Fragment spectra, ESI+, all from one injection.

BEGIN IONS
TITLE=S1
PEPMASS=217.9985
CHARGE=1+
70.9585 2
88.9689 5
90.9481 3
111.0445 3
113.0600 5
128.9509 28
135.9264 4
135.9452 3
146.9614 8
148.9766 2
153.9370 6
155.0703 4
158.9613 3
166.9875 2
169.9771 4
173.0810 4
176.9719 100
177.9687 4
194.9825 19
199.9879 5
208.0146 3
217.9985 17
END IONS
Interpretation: Likely inorganic or metal-containing ion. Retention 5.7 min.

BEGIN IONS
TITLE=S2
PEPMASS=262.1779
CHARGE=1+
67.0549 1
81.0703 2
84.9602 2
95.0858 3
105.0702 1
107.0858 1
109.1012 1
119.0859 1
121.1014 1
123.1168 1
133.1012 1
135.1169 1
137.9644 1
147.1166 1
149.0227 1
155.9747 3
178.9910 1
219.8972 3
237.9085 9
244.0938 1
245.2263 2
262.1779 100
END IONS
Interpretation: The ion is C14H25NNaO2+. Another ion of the same compound would help confirm this. Retention 5.5 min.

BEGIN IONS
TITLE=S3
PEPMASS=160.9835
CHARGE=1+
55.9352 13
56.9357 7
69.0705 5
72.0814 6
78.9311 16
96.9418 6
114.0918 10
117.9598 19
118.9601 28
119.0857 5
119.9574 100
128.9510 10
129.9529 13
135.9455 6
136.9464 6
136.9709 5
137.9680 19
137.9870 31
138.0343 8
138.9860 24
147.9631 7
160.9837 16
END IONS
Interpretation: Likely inorganic or metal-containing ion. Retention 5.9 min.

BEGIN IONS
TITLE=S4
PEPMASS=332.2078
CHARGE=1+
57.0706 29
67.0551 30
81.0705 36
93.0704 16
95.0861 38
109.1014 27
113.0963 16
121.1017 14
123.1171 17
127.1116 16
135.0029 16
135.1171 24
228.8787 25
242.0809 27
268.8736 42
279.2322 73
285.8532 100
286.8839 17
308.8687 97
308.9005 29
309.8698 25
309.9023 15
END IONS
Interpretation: Small ions: 135.1171 C10H15+, 123.1171 C9H15+, 121.1017 C9H13+, 109.1014 C8H13+, 95.0861 C7H11+, 93.0704 C7H9+, 81.0705 C6H9+, 67.0551 C5H7+, 57.0706 C4H9+. Retention 5.6 min.

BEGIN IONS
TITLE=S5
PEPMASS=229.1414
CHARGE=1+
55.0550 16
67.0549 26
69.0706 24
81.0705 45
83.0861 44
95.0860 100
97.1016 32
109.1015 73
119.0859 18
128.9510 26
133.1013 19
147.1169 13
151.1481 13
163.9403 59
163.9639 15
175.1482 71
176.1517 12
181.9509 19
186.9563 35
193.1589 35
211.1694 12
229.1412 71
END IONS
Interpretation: No confident match or formula. Retention 5.5 min.

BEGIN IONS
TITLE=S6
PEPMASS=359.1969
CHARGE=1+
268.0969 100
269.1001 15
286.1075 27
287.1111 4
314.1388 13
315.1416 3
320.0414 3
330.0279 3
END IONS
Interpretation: Ion formula probably C20H27N2O4+. Some main peaks are unassigned, so the spectrum may be mixed. Retention 6.0 min.

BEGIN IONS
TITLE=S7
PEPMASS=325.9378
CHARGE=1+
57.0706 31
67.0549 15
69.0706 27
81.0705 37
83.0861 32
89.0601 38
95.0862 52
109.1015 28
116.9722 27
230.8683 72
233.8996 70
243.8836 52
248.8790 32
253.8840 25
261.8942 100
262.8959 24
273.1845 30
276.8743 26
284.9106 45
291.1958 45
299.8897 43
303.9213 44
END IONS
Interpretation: Likely inorganic or metal-containing ion. Retention 5.7 min.

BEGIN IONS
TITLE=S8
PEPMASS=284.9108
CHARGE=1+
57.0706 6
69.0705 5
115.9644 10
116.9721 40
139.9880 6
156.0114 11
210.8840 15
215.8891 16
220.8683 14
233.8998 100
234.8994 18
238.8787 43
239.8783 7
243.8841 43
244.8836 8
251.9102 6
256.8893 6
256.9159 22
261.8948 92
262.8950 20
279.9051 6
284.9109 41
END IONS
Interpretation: Likely inorganic or metal-containing ion. Retention 5.8 min.

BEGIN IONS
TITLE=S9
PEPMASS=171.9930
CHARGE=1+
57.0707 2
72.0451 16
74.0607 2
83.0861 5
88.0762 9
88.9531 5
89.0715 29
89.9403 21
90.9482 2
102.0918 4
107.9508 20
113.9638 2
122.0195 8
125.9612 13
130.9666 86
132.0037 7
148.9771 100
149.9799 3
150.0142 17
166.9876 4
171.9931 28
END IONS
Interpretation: Likely inorganic or metal-containing ion. Retention 5.6 min.

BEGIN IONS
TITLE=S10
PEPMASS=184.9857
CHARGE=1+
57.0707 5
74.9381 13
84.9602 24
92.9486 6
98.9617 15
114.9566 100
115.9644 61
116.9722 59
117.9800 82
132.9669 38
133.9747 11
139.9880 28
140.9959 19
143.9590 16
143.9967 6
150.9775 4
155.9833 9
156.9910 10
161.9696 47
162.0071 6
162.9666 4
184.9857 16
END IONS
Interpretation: Likely inorganic or metal-containing ion. Retention 5.3 min.

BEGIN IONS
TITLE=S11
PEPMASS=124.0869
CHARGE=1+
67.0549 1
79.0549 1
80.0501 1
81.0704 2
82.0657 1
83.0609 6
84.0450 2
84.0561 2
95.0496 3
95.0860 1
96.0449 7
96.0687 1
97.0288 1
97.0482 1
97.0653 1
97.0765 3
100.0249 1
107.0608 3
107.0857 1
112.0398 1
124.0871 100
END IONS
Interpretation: The ion is C6H10N3+. Retention 6.0 min.
Assigned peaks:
  67.0549: C5H7+ (CH3N3 lost)
  80.0501: C5H6N+ (CH4N2 lost)
  82.0657: C5H8N+ (CH2N2 lost)
  83.0609: C4H7N2+ (C2H3N lost)
  84.0561: C3H6N3+ (C3H4 lost)
  97.0765: C5H9N2+ (HCN lost)
  107.0608: C6H7N2+ (NH3 lost)
  124.0871: C6H10N3+ precursor

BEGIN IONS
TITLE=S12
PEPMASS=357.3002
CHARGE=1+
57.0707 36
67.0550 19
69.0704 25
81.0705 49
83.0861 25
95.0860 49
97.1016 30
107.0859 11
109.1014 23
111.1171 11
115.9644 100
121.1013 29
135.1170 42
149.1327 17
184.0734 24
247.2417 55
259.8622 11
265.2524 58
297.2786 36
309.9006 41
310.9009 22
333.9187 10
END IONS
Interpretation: The ion is C21H41O4+. Retention 5.6 min.
Assigned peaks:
  57.0707: C4H9+
  67.0550: C5H7+
  69.0704: C5H9+
  81.0705: C6H9+
  83.0861: C6H11+
  95.0860: C7H11+
  97.1016: C7H13+
  107.0859: C8H11+
  109.1014: C8H13+
  111.1171: C8H15+
  121.1013: C9H13+
  135.1170: C10H15+
  149.1327: C11H17+
  247.2417: C18H31+ (C3H10O4 lost)
  265.2524: C18H33O+ (C3H8O3 lost)
  297.2786: C19H37O2+ (C2H4O2 lost)

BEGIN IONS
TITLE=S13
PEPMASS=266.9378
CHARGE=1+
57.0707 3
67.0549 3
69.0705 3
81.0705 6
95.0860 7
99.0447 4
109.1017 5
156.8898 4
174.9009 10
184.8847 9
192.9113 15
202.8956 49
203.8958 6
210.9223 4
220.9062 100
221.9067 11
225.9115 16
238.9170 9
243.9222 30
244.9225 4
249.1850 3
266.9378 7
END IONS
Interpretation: Likely inorganic or metal-containing ion. Retention 5.9 min.

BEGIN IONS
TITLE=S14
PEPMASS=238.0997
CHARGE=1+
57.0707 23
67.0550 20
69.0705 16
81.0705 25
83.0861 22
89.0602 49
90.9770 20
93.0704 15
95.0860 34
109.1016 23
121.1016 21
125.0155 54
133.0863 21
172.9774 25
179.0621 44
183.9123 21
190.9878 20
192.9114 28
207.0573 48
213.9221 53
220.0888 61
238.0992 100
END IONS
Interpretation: [M+H]+ of C13H16ClNO; best candidate, uncertain: Ketamine, CNC1(c2ccccc2Cl)CCCCC1=O. Retention 5.4 min.
Assigned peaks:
  57.0707: C4H9+ (C9H8ClNO lost)
  67.0550: C5H7+ (C8H10ClNO lost)
  69.0705: C5H9+ (C8H8ClNO lost)
  81.0705: C6H9+ (C7H8ClNO lost)
  83.0861: C6H11+ (C7H6ClNO lost)
  93.0704: C7H9+ (C6H8ClNO lost)
  95.0860: C7H11+ (C6H6ClNO lost)
  109.1016: C8H13+ (C5H4ClNO lost)
  121.1016: C9H13+ (C4H4ClNO lost)
  125.0155: C7H6Cl+ (C6H11NO lost)
  179.0621: C11H12Cl+ (C2H5NO lost)
  207.0573: C12H12ClO+ (CH5N lost)
  220.0888: C13H15ClN+ (H2O lost)
  238.0992: C13H17ClNO+ precursor
Chance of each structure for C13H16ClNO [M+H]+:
  Ketamine, CNC1(c2ccccc2Cl)CCCCC1=O (0.55)
  1-(2-chlorophenyl)-2-methyliminocyclohexan-1-ol, CN=C1CCCCC1(O)c1ccccc1Cl (0.04)
  not listed (0.41)

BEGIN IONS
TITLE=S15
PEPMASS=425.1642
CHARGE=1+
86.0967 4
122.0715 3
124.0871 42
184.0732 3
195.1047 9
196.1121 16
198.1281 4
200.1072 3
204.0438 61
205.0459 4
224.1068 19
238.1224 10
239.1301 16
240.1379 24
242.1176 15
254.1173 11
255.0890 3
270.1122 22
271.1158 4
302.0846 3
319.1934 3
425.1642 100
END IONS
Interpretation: Formula candidates: C22H25N4O3S+ 0.31. Small ions: 124.0871 C6H10N3+, 86.0967 C5H12N+. Retention 5.4 min.

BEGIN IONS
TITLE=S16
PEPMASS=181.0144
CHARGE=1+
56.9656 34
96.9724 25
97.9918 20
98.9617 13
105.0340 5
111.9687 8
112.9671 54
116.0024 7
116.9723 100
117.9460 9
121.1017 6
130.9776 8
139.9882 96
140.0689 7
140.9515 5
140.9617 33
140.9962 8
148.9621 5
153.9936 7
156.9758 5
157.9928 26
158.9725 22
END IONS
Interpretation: Likely inorganic or metal-containing ion. Retention 5.3 min.

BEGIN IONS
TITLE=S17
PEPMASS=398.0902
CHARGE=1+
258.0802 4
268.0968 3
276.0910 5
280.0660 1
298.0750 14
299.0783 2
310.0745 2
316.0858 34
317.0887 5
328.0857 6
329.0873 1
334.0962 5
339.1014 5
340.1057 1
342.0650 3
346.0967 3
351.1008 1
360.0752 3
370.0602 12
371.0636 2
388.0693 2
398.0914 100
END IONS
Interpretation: Formula candidates: C17H20NO8S+ 0.75. If C17H20NO8S+: assigned ions: 370.0602 C15H16NO8S+, 360.0752 C14H18NO8S+, 342.0650 C14H16NO7S+, 328.0857 C14H18NO6S+, 316.0858 C13H18NO6S+, 310.0745 C14H16NO5S+, 298.0750 C13H16NO5S+, 268.0968 C16H14NO3+, 258.0802 C11H16NO4S+. Losses from the precursor: C2H4 to 370.0602. Retention 6.0 min.

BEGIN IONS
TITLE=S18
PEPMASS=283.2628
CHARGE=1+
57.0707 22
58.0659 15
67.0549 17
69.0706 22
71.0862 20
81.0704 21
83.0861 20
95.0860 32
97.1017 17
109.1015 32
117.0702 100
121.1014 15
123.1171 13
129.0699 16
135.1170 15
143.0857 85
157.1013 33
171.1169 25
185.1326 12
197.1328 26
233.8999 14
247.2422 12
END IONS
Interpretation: C18H35O2+; most likely C18H34O2 as [M+H]+. No structure assigned. Retention 5.4 min.

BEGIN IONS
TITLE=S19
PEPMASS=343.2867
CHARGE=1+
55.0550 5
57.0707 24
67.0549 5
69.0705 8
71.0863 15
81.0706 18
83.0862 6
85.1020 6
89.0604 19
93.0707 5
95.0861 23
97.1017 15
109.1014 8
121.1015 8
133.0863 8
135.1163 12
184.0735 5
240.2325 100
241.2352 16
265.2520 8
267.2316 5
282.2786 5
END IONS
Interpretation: Small ions: 121.1015 C9H13+, 109.1014 C8H13+, 97.1017 C7H13+, 95.0861 C7H11+, 93.0707 C7H9+, 89.0604 C4H9O2+, 85.1020 C6H13+, 83.0862 C6H11+, 81.0706 C6H9+, 71.0863 C5H11+, 69.0705 C5H9+, 67.0549 C5H7+, 57.0707 C4H9+, 55.0550 C4H7+. Possible markers: 89.0604 (polyethylene glycol unit). Retention 5.9 min.

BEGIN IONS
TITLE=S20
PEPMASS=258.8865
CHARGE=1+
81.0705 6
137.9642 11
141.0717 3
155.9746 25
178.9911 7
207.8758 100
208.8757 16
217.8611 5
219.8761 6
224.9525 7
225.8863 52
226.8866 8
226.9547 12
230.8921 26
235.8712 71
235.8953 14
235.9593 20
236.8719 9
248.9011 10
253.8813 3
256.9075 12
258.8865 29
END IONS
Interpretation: Probably not a sample metabolite as such: iron adduct ion, Fe2C4H5NO5+. Retention 5.7 min.

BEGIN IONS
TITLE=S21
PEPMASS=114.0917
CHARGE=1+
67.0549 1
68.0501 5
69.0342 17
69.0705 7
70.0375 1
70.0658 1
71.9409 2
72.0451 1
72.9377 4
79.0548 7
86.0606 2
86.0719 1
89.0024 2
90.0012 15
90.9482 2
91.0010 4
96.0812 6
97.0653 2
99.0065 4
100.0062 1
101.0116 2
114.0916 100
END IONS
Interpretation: C6H12NO+; most likely C6H11NO as [M+H]+. No structure assigned. Retention 5.3 min.
Assigned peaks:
  67.0549: C5H7+ (CH5NO lost)
  68.0501: C4H6N+ (C2H6O lost)
  69.0342: C4H5O+ (C2H7N lost)
  69.0705: C5H9+ (CH3NO lost)
  70.0658: C4H8N+ (C2H4O lost)
  72.0451: C3H6NO+ (C3H6 lost)
  79.0548: C6H7+ (H2O + NH3 lost)
  86.0606: C4H8NO+ (C2H4 lost)
  96.0812: C6H10N+ (H2O lost)
  97.0653: C6H9O+ (NH3 lost)
  114.0916: C6H12NO+ precursor
Chance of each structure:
  Caprolactam, OC1=NCCCCC1 as [M+H]+ (0.32)
  Aminocaproic acid, NCCCCCC(=O)O as [M+H-H2O]+ (0.05)
  not listed (0.63)

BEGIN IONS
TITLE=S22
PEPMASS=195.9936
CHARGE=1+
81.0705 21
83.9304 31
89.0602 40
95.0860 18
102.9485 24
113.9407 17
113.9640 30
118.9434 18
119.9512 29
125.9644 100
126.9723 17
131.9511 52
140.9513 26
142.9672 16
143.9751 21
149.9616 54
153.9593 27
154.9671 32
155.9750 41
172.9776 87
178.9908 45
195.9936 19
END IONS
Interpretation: Likely inorganic or metal-containing ion. Retention 5.3 min.

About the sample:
MS platform: Q Exactive
Preparation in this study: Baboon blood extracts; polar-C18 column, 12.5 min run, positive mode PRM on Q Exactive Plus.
Sample metadata: run type: standard; method: polar-C18, positive PRM, Q Exactive Plus
Study: Massive UTEP BB Pos PRM 04192019
MassIVE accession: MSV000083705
